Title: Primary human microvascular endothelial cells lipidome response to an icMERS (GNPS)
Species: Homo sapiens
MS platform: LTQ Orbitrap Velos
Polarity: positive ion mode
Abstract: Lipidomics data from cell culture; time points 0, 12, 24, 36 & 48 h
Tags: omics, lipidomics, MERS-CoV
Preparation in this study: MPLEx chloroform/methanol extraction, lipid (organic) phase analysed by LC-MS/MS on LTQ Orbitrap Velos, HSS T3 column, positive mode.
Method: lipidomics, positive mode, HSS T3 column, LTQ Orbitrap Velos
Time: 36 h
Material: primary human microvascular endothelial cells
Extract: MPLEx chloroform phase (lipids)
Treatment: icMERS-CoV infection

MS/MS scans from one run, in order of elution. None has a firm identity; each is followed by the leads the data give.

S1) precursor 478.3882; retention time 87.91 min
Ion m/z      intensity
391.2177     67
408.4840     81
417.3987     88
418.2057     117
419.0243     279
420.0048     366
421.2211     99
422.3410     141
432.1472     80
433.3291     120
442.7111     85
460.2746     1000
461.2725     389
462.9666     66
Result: Best ion formula, uncertain: C29H52NO4+. This scan alone may not settle the call. Much of the strong signal is not assigned to this ion.

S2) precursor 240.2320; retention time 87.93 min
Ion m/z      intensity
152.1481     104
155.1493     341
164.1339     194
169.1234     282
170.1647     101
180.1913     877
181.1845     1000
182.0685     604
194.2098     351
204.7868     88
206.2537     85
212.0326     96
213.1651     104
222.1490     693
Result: Best ion formula, uncertain: C15H30NO+. Much of the strong signal is not assigned to this ion.

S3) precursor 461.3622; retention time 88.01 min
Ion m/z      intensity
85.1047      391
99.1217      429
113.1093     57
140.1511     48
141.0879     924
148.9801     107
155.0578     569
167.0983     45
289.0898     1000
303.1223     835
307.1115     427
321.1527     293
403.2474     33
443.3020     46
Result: Best ion formula, uncertain: C29H49O4+. Another ion of the same compound would help confirm this. Much of the strong signal is not assigned to this ion.

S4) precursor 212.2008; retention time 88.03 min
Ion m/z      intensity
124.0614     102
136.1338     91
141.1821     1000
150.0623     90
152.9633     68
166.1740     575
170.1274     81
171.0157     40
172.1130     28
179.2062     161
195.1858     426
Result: Best ion formula, uncertain: C13H26NO+. Much of the strong signal is not assigned to this ion.

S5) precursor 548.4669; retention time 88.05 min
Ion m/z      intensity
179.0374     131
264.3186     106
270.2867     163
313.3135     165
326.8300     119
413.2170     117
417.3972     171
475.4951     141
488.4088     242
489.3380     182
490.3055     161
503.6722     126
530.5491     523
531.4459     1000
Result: Best ion formula, uncertain: C34H62NO4+.

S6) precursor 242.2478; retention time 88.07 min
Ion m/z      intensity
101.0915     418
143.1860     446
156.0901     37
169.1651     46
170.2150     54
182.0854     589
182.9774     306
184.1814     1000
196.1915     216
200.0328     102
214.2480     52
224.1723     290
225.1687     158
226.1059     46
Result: Best ion formula, uncertain: C15H32NO+. Much of the strong signal is not assigned to this ion.

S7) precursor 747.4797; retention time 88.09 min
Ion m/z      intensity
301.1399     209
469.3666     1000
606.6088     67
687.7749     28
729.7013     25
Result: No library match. Tentative formulas, best first: C44H68NaO8+ (score 0.10, explains 53%).

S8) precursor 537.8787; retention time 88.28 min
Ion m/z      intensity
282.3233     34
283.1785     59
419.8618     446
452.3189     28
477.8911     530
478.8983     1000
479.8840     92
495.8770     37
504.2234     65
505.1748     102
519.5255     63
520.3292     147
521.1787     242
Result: Likely inorganic or metal-containing ion. Estimated probability 0.80.

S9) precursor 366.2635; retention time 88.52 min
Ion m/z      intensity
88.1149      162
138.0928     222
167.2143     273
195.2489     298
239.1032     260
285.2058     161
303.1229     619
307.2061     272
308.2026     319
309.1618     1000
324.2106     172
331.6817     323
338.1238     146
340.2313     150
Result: Best ion formula, uncertain: C21H36NO4+. Much of the strong signal is not assigned to this ion.

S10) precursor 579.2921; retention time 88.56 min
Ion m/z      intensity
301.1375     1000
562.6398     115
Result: Best ion formula, uncertain: C32H44NaO8+. Much of the strong signal is not assigned to this ion.

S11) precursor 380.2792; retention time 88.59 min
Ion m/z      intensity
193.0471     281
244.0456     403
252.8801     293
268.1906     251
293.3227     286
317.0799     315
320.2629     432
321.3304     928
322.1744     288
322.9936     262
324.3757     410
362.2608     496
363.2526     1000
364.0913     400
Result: Fragments: 363.2526 C22H35O4+, 268.1906 C15H26NO3+. Ion formula C22H38NO4+; adduct and structure open. Much of the strong signal is not assigned to this ion.

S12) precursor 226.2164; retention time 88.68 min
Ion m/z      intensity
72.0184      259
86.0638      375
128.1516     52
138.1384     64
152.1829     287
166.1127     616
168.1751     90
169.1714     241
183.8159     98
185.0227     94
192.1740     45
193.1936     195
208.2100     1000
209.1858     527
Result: Best ion formula, uncertain: C14H28NO+. Much of the strong signal is not assigned to this ion.

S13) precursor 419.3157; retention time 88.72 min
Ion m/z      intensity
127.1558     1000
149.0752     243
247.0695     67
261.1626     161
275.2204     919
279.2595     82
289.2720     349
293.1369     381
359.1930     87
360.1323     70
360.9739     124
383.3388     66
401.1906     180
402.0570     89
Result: Best ion formula, uncertain: C26H43O4+. Much of the strong signal is not assigned to this ion.

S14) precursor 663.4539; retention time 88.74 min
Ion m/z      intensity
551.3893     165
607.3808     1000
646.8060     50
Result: Ion formula C42H64O4P+; adduct and structure open. This scan alone may not settle the call. Much of the strong signal is not assigned to this ion.

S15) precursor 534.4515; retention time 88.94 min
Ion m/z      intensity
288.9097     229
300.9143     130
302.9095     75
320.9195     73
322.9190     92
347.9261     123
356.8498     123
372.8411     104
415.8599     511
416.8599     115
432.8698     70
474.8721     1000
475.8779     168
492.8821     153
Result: Best ion formula, uncertain: C33H60NO4+. This scan alone may not settle the call.
